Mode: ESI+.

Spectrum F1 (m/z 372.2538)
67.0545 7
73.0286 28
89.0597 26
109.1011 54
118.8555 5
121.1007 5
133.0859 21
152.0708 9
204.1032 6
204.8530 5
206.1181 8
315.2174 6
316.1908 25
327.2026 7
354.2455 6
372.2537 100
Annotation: Neutral losses: C4H8 to 316.1908. Fragments with one fitting formula: 152.0708 C8H10NO2+, 133.0859 C6H13O3+, 121.1007 C9H13+, 109.1011 C8H13+, 89.0597 C4H9O2+, 73.0286 C3H5O2+, 67.0545 C5H7+. Often a marker: 133.0859 (polyethylene glycol unit), 89.0597 (polyethylene glycol unit); isomers are possible. tR 6.2 min.

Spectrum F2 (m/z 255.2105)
58.9881 3
83.0857 4 C6H11+
84.0861 3
87.0443 21
89.0597 15
95.0859 5 C7H11+
99.0902 4
109.1014 7 C8H13+
117.9507 4
133.0863 5
133.1017 4 C10H13+
145.1009 5
159.1166 15 C12H15+ (loss of C7H12)
161.1335 4 C12H17+ (loss of C7H10)
171.1163 9 C13H15+ (loss of C6H12)
173.1327 5 C13H17+ (loss of C6H10)
185.1328 6 C14H17+ (loss of C5H10)
199.1486 17 C15H19+ (loss of C4H8)
249.1340 4
255.2105 100 C19H27+ precursor
Annotation: Tentative composition C19H27+. Confidence 0.79. tR 6.2 min.

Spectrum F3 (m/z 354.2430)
103.0754 11 C5H11O2+
109.1011 10 C8H13+
200.1433 9 C14H18N+
216.1017 9 C13H14NO2+
225.1514 2
230.1172 2 C14H16NO2+
244.1330 3 C15H18NO2+
245.1409 49 C15H19NO2+•
246.1443 3
256.1349 2
280.2053 3 C20H26N+ (loss of C3H6O2)
284.2974 2
298.1802 10 C19H24NO2+ (loss of C4H8)
299.1867 2
354.2429 100 C23H32NO2+ precursor
Annotation: Tentative composition C23H32NO2+. Confidence 0.66. tR 6.3 min.

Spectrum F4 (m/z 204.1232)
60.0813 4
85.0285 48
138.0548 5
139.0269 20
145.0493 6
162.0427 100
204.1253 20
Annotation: Ion formula C9H18NO4+; adduct and structure open. Some main peaks are unassigned, so the spectrum may be mixed. tR 6.4 min.

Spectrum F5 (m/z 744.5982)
60.0449 10 C2H6NO+
69.0699 5 C5H9+
95.0856 9 C7H11+
99.1375 5
109.1005 6 C8H13+
131.0201 5
228.2319 39 C14H30NO+
322.3461 24 C22H44N+
340.3572 54 C22H46NO+
368.2424 6 C20H34NO5+
550.5540 100 C36H72NO2+
551.5574 24
568.5690 24 C36H74NO3+
678.8030 7
707.2468 6
Annotation: Tentative composition C42H82NO9+. Confidence 0.79. tR 7.2 min.

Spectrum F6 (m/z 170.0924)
59.0608 15 C2H7N2+
70.0655 3 C4H8N+
72.0448 12 C3H6NO+ (loss of C4H6N2O)
85.0763 3 C4H9N2+ (loss of C3H3NO2)
88.9078 3
88.9527 23
88.9683 3
89.0711 14 C3H9N2O+ (loss of C4H3NO)
96.0682 45
97.0763 14 C5H9N2+ (loss of C2H3NO2)
106.9630 6
109.0761 62 C6H9N2+ (loss of CH3NO2)
110.0792 3
111.0552 6 C5H7N2O+ (loss of C2H5NO)
111.0917 18 C6H11N2+ (loss of CHNO2)
112.0758 3 C6H10NO+ (loss of CH2N2O)
124.9738 3
125.0707 4 C6H9N2O+ (loss of CH3NO)
126.1027 27 C6H12N3+ (loss of CO2)
128.9506 37
129.9342 3
146.9616 24
146.9815 4
147.9450 7
153.0659 3 C7H9N2O2+ (loss of NH3)
170.0924 100 C7H12N3O2+ precursor
Annotation: [M+H]+ of C7H11N3O2; a weak lead is 3-methylhistidine, Cn1cncc1CC(N)C(=O)O or something close to it. Likely class: Carboxylic acids and derivatives. Confidence 0.63. tR 8.3 min.
Possible structures for C7H11N3O2 [M+H]+ (probability): 3-methylhistidine, Cn1cncc1CC(N)C(=O)O 0.25 | 1-Methyl-L-histidine, Cn1cnc(CC(N)C(=O)O)c1 0.03 | something else 0.72

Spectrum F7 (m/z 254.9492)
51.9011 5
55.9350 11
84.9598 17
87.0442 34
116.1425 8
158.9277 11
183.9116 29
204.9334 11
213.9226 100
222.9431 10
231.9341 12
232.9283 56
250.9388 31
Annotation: Reads as inorganic or metal-containing ion. Confidence 0.80. tR 9.0 min.

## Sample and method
Source given for the study: environmental samples
Acquired on: Q Exactive
Preparation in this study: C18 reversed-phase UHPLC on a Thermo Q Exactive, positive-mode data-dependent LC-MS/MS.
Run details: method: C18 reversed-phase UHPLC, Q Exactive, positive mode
Title: EMP 500 Metabolomics
Keywords: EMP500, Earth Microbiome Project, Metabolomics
